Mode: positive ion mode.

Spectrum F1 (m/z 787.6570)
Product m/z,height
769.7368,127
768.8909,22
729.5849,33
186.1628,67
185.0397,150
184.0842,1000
Tentatively the lipid SM 40:2;O2 (C45H89N2O6P, [M+H]+). What was isolated is the M+2 isotope of that ion. Retention time: 22.0 min.

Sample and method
Sample origin: Homo sapiens
Instrument: LTQ Velos ETD
Method: LC-MS/MS lipidomics positive mode
Material: blood plasma
Clinical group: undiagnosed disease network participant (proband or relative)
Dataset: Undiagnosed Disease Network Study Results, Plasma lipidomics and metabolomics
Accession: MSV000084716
